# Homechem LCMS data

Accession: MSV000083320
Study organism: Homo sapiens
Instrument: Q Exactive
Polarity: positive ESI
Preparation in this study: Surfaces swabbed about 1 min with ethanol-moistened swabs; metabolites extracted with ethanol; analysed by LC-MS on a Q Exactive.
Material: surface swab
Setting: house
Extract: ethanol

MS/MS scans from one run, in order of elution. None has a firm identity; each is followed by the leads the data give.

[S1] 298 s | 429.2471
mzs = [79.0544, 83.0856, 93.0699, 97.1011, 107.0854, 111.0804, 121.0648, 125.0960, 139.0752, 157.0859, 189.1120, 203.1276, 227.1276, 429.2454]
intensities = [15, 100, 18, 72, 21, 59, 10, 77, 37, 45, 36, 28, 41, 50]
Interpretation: Small ions: 157.0859 C8H13O3+, 125.0960 C8H13O+, 111.0804 C7H11O+, 107.0854 C8H11+, 97.1011 C7H13+, 93.0699 C7H9+, 83.0856 C6H11+, 79.0544 C6H7+. Candidate ion formulas, none certain: C22H37O8+ 0.47. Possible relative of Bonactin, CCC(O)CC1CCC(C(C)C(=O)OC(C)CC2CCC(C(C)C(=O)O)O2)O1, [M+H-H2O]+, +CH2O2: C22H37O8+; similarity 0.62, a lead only.

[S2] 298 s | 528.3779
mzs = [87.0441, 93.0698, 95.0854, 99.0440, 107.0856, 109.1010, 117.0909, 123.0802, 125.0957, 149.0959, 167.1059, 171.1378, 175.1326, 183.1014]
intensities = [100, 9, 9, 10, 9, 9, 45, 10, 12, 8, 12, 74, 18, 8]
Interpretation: Small ions: 171.1378 C10H19O2+, 125.0957 C8H13O+, 123.0802 C8H11O+, 117.0909 C6H13O2+, 109.1010 C8H13+, 99.0440 C5H7O2+, 95.0854 C7H11+, 87.0441 C4H7O2+.

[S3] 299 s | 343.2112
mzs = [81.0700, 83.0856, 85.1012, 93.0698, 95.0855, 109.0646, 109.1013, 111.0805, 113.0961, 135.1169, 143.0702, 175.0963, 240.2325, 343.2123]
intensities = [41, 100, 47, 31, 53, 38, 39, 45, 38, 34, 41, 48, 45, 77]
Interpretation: Tentative composition C18H31O6+.

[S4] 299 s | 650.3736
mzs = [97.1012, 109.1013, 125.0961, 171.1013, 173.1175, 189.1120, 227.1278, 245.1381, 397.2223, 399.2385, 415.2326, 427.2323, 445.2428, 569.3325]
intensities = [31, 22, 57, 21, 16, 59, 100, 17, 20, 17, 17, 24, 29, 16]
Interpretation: Tentative composition C31H56NO13+.

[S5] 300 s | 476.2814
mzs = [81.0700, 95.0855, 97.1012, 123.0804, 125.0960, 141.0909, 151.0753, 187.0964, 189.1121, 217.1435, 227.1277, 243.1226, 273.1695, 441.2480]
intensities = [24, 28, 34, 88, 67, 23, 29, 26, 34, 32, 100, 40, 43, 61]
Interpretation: Small ions: 141.0909 C8H13O2+, 125.0960 C8H13O+, 123.0804 C8H11O+, 97.1012 C7H13+, 95.0855 C7H11+, 81.0700 C6H9+.

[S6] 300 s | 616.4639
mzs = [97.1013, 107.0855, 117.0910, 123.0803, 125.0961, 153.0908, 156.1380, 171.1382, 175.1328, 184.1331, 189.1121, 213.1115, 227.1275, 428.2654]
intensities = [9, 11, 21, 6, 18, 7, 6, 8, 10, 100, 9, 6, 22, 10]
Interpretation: Composition C30H66NO11+; not identified further. Likely class: Organooxygen compounds. A better scan would help confirm this.

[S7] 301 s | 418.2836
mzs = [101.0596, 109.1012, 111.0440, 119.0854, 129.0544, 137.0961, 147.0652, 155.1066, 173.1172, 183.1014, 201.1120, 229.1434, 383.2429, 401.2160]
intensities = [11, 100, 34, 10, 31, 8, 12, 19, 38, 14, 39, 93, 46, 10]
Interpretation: Small ions: 173.1172 C9H17O3+, 155.1066 C9H15O2+, 147.0652 C6H11O4+, 129.0544 C6H9O3+, 119.0854 C9H11+, 111.0440 C6H7O2+, 109.1012 C8H13+, 101.0596 C5H9O2+.

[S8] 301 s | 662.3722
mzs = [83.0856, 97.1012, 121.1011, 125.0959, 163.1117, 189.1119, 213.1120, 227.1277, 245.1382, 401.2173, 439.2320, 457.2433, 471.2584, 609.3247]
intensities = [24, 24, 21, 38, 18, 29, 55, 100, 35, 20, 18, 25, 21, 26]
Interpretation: Tentative composition C32H56NO13+.

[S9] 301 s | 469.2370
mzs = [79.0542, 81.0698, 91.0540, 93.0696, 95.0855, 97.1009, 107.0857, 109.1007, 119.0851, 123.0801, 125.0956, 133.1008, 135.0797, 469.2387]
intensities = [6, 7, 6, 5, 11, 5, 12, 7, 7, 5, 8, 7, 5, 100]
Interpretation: Small ions: 133.1008 C10H13+, 119.0851 C9H11+, 109.1007 C8H13+, 107.0857 C8H11+, 95.0855 C7H11+, 91.0540 C7H7+, 81.0698 C6H9+, 79.0542 C6H7+. Often a marker: 91.0540 (benzyl or tropylium); isomers are possible. Candidate ion formulas, none certain: C31H33O4+ 0.79; C23H37N2O6S+ 0.09.

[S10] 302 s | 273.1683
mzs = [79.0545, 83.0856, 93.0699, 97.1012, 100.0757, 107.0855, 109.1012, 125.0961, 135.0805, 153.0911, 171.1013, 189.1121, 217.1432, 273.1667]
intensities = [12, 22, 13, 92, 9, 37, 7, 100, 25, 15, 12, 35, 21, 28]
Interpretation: C14H25O5+; most likely C14H24O5 as [M+H]+. No structure assigned.

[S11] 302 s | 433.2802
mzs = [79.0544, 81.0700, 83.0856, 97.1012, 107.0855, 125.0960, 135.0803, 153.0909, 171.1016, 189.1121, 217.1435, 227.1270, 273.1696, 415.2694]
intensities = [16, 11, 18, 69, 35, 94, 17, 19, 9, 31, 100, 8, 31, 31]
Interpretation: Precursor loses H2O to 415.2694. Tentative composition C22H41O8+.

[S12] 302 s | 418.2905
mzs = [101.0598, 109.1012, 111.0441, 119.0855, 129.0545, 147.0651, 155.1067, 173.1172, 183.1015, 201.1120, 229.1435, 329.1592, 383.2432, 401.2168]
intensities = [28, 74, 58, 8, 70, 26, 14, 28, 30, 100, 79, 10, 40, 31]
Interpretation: Small ions: 173.1172 C9H17O3+, 155.1067 C9H15O2+, 147.0651 C6H11O4+, 129.0545 C6H9O3+, 119.0855 C9H11+, 111.0441 C6H7O2+, 109.1012 C8H13+, 101.0598 C5H9O2+. Candidate ion formulas, none certain: C20H40N3O6+ 0.28.

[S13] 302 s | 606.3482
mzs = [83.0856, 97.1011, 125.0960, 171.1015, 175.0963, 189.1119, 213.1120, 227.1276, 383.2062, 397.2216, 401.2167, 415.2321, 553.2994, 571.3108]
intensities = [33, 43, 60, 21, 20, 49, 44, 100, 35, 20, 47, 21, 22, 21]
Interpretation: Precursor loses H2O + NH3 to 571.3108. Tentative composition C29H52NO12+.

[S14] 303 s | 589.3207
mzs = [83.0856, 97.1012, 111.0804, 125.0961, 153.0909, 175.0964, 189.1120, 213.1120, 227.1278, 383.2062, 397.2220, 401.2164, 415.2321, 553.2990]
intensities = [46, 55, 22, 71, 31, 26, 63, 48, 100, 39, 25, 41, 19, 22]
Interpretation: Precursor loses 2 H2O to 553.2990. Tentative composition C29H49O12+.

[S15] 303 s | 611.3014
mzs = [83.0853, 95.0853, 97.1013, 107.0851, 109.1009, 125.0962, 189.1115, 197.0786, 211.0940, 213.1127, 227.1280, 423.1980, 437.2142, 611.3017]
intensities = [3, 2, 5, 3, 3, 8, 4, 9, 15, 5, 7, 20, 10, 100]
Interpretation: Tentative composition C29H48NaO12+.

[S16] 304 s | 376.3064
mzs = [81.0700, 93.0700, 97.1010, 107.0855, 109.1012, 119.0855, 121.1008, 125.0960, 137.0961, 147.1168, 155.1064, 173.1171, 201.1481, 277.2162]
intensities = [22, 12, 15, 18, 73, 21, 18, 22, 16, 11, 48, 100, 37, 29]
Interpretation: C20H42NO5+; most likely C20H38O5 as [M+NH4]+. No structure assigned.

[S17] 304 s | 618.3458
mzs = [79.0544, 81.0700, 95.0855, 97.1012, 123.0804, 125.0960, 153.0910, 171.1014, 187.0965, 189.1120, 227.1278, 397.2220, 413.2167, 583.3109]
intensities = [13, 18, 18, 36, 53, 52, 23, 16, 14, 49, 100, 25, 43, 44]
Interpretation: Small ions: 171.1014 C9H15O3+, 125.0960 C8H13O+, 123.0804 C8H11O+, 97.1012 C7H13+, 95.0855 C7H11+, 81.0700 C6H9+, 79.0544 C6H7+. Candidate ion formulas, none certain: C30H52NO12+ 0.17.

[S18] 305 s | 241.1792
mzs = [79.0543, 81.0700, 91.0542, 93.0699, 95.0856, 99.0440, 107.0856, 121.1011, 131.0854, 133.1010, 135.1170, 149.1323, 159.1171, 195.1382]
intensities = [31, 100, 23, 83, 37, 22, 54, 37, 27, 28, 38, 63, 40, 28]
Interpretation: Precursor loses C2H6O to 195.1382. Tentatively the lipid FA 12:2;O ethyl ester (C14H24O3, [M+H]+).

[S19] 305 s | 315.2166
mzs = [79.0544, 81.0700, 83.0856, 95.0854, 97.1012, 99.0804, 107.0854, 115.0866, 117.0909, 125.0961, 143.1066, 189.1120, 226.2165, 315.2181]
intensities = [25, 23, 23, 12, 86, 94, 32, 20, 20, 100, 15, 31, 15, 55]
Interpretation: Tentative composition C17H31O5+.

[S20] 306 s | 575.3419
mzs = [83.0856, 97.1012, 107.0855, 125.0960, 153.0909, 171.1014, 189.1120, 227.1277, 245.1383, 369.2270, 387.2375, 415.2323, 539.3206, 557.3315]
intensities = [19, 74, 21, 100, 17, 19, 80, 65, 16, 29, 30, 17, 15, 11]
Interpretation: Precursor loses H2O to 557.3315, 2 H2O to 539.3206. Tentative composition C29H51O11+.

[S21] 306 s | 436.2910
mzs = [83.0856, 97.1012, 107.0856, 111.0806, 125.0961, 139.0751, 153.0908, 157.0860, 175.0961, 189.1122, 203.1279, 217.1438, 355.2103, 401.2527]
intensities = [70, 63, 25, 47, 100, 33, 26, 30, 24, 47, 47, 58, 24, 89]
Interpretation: Precursor loses H2O + NH3 to 401.2527. Tentative composition C21H42NO8+.

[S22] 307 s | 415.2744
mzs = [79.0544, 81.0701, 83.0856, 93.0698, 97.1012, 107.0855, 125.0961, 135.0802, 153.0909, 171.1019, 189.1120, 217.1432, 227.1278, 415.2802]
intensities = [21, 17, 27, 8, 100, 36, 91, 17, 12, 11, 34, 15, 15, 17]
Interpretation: Small ions: 171.1019 C9H15O3+, 135.0802 C9H11O+, 125.0961 C8H13O+, 107.0855 C8H11+, 97.1012 C7H13+, 83.0856 C6H11+, 81.0701 C6H9+, 79.0544 C6H7+.

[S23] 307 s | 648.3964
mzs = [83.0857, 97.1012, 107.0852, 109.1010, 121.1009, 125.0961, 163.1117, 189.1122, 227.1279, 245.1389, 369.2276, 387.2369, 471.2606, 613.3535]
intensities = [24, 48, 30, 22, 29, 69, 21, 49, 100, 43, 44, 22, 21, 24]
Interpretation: C32H58NO12+; most likely C32H54O12 as [M+NH4]+. No structure assigned.

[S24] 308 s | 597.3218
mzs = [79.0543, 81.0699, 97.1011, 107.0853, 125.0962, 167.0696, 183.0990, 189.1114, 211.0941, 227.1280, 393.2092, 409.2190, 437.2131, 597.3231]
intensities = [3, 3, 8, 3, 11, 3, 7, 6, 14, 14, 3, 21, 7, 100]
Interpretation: Tentative composition C29H50NaO11+.

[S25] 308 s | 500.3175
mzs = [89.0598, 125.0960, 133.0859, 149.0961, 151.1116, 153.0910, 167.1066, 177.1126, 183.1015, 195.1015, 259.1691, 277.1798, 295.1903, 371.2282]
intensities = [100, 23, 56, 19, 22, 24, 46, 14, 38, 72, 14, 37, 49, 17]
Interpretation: Small ions: 151.1116 C10H15O+, 149.0961 C10H13O+, 133.0859 C6H13O3+, 125.0960 C8H13O+, 89.0598 C4H9O2+. Often a marker: 133.0859 (polyethylene glycol unit), 89.0598 (polyethylene glycol unit); isomers are possible.

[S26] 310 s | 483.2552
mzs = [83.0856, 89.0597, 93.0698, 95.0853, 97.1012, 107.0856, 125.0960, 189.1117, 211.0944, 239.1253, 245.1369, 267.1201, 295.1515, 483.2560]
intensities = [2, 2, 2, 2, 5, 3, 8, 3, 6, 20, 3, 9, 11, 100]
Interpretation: Tentative composition C23H40NaO9+.

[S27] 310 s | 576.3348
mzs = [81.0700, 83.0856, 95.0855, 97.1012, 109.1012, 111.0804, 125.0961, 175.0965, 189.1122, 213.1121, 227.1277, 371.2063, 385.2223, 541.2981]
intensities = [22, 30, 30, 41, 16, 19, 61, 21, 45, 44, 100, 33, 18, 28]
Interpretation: Precursor loses H2O + NH3 to 541.2981. Small ions: 125.0961 C8H13O+, 111.0804 C7H11O+, 109.1012 C8H13+, 97.1012 C7H13+, 95.0855 C7H11+, 83.0856 C6H11+, 81.0700 C6H9+.

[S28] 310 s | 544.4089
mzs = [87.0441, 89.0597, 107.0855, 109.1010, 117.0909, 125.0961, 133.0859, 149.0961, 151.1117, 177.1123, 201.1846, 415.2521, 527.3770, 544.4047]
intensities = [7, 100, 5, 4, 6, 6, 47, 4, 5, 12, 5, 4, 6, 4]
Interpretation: Small ions: 133.0859 C6H13O3+, 125.0961 C8H13O+, 117.0909 C6H13O2+, 89.0597 C4H9O2+, 87.0441 C4H7O2+. Often a marker: 133.0859 (polyethylene glycol unit), 89.0597 (polyethylene glycol unit); isomers are possible.

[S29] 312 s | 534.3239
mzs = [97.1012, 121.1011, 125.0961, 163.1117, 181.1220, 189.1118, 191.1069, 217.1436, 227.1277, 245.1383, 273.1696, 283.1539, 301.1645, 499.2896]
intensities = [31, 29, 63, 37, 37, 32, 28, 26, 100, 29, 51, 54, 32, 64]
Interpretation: Small ions: 163.1117 C11H15O+, 125.0961 C8H13O+, 121.1011 C9H13+, 97.1012 C7H13+.
